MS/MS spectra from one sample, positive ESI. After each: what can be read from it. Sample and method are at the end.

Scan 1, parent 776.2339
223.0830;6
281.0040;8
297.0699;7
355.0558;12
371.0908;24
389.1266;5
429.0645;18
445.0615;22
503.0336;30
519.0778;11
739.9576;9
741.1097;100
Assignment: Reads as siloxane background ion. This scan alone may not settle the call. Estimated probability 0.93. Eluted at 13.9 min.

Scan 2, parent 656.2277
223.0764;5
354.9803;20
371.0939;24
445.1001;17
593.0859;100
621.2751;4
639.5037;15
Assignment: Reads as siloxane background ion. This scan alone may not settle the call. Estimated probability 0.93. Eluted at 14.2 min.

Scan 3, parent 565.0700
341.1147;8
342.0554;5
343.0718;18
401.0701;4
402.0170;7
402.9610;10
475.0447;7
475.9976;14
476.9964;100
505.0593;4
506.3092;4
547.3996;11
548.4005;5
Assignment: Reads as siloxane background ion. This scan alone may not settle the call. Estimated probability 0.93. Eluted at 14.1 min.

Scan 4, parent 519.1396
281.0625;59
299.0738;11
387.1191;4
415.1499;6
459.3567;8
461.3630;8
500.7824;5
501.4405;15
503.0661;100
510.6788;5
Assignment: Reads as siloxane background ion. This scan alone may not settle the call. Estimated probability 0.93. Eluted at 14.5 min.

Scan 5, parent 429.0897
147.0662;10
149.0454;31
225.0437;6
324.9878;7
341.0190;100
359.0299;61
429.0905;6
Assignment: Reads as siloxane background ion. Estimated probability 0.95. Eluted at 13.8 min.

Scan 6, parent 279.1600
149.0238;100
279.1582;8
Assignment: C16H23O4+; most likely C16H22O4 as [M+H]+. No structure assigned. Class: Benzene and substituted derivatives. Estimated probability 0.88. Eluted at 13.8 min.
Structure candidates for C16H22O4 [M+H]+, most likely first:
  Dibutyl phthalate, CCCCOC(=O)c1ccccc1C(=O)OCCCC (35%)
  Octyl hydrogen phthalate, CCCCCCCCOC(=O)c1ccccc1C(=O)O (6%)
  Diisobutyl phthalate, CC(C)COC(=O)c1ccccc1C(=O)OCC(C)C (6%)
  other (53%)
Fragment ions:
  m/z 149.0238 C8H5O3+
  m/z 279.1582 C16H23O4+ precursor

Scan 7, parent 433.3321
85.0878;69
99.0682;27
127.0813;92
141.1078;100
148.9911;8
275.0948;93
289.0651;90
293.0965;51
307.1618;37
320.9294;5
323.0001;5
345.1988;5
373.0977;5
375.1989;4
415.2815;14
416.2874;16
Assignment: Best ion formula, uncertain: C27H45O4+. This scan alone may not settle the call. Some main peaks are unassigned, so the spectrum may be mixed. Eluted at 14.0 min.

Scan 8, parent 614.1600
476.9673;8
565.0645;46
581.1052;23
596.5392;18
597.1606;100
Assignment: Reads as siloxane background ion. This scan alone may not settle the call. Estimated probability 0.93. Eluted at 14.0 min.

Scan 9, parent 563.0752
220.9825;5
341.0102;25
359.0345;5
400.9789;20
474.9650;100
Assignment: Reads as siloxane background ion. This scan alone may not settle the call. Estimated probability 0.93. Eluted at 14.0 min.

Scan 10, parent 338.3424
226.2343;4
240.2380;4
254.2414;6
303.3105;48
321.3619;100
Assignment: The ion is C22H44NO+. This scan alone may not settle the call. Some main peaks are unassigned, so the spectrum may be mixed. Eluted at 13.9 min.

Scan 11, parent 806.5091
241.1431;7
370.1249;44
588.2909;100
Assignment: Best ion formula, uncertain: C48H69N3NaO6+. This scan alone may not settle the call. Eluted at 14.2 min.

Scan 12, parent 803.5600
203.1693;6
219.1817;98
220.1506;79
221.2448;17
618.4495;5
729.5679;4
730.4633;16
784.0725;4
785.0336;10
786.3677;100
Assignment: Best ion formula, uncertain: C48H73N4O6+. The selected precursor is its M+2 isotope peak. Eluted at 14.4 min.

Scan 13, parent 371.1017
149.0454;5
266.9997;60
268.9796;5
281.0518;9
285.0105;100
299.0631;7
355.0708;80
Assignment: Reads as siloxane background ion. This scan alone may not settle the call. Estimated probability 0.93. Eluted at 13.7 min.

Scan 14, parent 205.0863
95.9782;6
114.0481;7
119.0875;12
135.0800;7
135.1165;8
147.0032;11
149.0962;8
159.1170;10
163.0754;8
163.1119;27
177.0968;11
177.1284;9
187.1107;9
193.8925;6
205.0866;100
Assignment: The ion is C12H13O3+. This scan alone may not settle the call. Eluted at 14.0 min.

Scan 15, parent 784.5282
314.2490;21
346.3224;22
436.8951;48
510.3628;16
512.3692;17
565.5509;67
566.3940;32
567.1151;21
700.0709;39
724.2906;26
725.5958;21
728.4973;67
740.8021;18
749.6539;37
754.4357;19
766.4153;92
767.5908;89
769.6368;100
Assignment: Best ion formula, uncertain: C48H70N3O6+. This ion alone may not settle the call. Some main peaks are unassigned, so the spectrum may be mixed. Eluted at 14.3 min.

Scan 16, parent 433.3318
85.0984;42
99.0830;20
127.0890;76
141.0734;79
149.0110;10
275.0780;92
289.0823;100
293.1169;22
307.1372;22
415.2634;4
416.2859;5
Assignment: Best ion formula, uncertain: C27H45O4+. This scan alone may not settle the call. Some main peaks are unassigned, so the spectrum may be mixed. Eluted at 14.4 min.

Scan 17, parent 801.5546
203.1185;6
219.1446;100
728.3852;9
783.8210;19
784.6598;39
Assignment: Tentatively Irganox 3114, CC(C)(C)c1cc(Cn2c(=O)n(Cc3cc(C(C)(C)C)c(O)c(C(C)(C)C)c3)c(=O)n(Cc3cc(C(C)(C)C)c(O)c(C(C)(C)C)c3)c2=O)cc(C(C)(C)C)c1O (C48H69N3O6, [M+NH4]+). This scan alone may not settle the call. Estimated probability 0.56. Eluted at 14.5 min.
Structure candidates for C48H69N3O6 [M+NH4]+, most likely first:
  Irganox 3114, CC(C)(C)c1cc(Cn2c(=O)n(Cc3cc(C(C)(C)C)c(O)c(C(C)(C)C)c3)c(=O)n(Cc3cc(C(C)(C)C)c(O)c(C(C)(C)C)c3)c2=O)cc(C(C)(C)C)c1O (56%)
  other (44%)
Fragment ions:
  m/z 203.1185 C12H15N2O+
  m/z 219.1446 C8H19N4O3+

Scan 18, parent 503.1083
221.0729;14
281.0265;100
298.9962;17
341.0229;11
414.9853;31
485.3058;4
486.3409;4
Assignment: Reads as siloxane background ion. This scan alone may not settle the call. Estimated probability 0.93. Eluted at 13.8 min.

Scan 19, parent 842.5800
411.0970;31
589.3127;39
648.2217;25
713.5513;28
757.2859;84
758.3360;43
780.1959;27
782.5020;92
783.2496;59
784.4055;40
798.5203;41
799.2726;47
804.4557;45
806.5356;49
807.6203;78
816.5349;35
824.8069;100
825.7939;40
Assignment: Best ion formula, uncertain: C50H76N5O6+. This ion alone may not settle the call. Eluted at 14.5 min.

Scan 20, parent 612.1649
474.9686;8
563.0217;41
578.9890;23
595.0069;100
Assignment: Reads as siloxane background ion. This scan alone may not settle the call. Estimated probability 0.93. Eluted at 14.0 min.

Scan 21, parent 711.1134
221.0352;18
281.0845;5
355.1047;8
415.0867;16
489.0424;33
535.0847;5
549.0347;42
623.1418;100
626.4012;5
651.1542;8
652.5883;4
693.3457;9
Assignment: Reads as siloxane background ion. This scan alone may not settle the call. Estimated probability 0.93. Eluted at 13.6 min.

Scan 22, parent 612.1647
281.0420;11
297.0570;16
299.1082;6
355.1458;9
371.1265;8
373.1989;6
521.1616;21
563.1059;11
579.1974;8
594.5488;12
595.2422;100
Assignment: Reads as siloxane background ion. This scan alone may not settle the call. Estimated probability 0.93. Eluted at 14.3 min.

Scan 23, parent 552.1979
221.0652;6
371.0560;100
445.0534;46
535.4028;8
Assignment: Reads as siloxane background ion. This scan alone may not settle the call. Estimated probability 0.93. Eluted at 13.9 min.

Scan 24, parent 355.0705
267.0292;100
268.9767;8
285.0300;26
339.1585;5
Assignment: Reads as siloxane background ion. This scan alone may not settle the call. Estimated probability 0.93. Eluted at 13.7 min.

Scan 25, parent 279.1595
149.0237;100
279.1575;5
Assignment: C16H23O4+; most likely C16H22O4 as [M+H]+. No structure assigned. Estimated probability 0.78. Eluted at 14.3 min.
Structure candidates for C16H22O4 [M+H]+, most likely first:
  Dibutyl phthalate, CCCCOC(=O)c1ccccc1C(=O)OCCCC (30%)
  Octyl hydrogen phthalate, CCCCCCCCOC(=O)c1ccccc1C(=O)O (7%)
  Diisobutyl phthalate, CC(C)COC(=O)c1ccccc1C(=O)OCC(C)C (7%)
  other (56%)
Fragment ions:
  m/z 149.0237 C8H5O3+
  m/z 279.1575 C16H23O4+ precursor

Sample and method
Source: Homo sapiens
MS platform: LTQ Velos ETD
Clinical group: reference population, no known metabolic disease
Material: cerebrospinal fluid
Method: LC-MS/MS lipidomics, positive mode
Dataset: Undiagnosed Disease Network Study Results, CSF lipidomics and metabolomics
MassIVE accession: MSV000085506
